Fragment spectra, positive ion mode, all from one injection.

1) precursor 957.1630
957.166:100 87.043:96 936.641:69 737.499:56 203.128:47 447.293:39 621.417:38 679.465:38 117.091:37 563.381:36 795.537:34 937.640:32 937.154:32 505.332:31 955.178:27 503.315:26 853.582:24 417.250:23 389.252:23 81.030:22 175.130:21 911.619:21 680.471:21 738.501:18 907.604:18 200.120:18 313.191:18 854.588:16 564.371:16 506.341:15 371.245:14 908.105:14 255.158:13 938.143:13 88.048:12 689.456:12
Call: Mass differences fit HF to 937.154. Low-mass fragments fit 117.091 C6H13O2+, 87.043 C4H7O2+. RT 592 s.

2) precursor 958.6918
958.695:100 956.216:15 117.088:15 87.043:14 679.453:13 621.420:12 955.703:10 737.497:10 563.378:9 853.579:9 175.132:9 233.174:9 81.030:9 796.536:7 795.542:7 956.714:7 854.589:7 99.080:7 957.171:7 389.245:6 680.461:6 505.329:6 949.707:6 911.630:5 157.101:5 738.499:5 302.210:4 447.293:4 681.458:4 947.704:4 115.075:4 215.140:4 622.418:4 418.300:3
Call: Low-mass fragments fit 157.101 C12H13+, 115.075 C6H11O2+, 99.080 C6H11O+, 87.043 C4H7O2+. RT 587 s.

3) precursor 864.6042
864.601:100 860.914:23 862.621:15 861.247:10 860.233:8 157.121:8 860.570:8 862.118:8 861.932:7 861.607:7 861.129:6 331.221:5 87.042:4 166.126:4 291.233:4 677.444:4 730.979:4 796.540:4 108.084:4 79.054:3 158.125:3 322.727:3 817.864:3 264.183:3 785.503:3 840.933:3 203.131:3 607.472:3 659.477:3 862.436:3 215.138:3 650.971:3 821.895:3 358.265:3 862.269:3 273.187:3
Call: Mass differences fit C5H8 to 796.540. Low-mass fragments fit 79.054 C6H7+. RT 592 s.

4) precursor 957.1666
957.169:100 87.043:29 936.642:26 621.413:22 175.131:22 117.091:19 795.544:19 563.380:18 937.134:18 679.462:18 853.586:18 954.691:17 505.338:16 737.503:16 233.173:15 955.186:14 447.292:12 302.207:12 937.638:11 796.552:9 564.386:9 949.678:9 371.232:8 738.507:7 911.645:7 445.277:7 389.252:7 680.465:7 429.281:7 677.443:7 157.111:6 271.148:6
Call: Low-mass fragments fit 117.091 C6H13O2+, 87.043 C4H7O2+. RT 591 s.

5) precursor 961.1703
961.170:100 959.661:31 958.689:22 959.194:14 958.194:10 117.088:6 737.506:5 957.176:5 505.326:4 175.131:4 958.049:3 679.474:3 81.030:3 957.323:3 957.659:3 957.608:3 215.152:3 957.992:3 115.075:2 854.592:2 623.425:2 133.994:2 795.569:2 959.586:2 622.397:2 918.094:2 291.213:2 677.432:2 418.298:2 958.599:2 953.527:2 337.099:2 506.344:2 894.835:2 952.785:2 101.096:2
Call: Low-mass fragments fit 115.075 C6H11O2+, 101.096 C6H13O+. RT 582 s.

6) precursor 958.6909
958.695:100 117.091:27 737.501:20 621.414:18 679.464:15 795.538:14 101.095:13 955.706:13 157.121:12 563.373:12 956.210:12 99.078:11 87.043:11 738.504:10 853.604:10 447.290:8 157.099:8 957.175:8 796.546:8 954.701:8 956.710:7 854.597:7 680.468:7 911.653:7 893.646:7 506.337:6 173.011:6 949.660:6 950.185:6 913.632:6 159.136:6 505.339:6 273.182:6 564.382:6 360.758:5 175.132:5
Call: Mass differences fit C2H7N to 913.632. Low-mass fragments fit 117.091 C6H13O2+, 87.043 C4H7O2+. RT 586 s.

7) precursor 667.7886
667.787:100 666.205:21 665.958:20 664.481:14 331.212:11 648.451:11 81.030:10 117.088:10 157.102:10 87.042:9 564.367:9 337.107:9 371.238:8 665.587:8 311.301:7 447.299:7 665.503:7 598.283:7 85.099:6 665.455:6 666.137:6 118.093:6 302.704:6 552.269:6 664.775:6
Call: Likely inorganic or metal-containing ion. This scan alone may not settle the call. (p = 0.78). RT 594 s.

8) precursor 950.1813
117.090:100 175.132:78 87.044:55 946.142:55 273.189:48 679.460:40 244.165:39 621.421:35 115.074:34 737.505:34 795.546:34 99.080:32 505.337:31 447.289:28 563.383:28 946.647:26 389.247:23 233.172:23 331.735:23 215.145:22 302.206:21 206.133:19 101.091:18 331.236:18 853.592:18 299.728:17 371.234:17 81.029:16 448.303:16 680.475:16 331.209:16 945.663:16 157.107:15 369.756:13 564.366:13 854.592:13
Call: Low-mass fragments fit 157.107 C6H13N4O+, 117.090 C6H13O2+, 87.044 C4H7O2+. RT 587 s.

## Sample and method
Species: Homo sapiens
Mass spectrometer: maXis
Material: feces
Data set: Danone fermentation study
Repository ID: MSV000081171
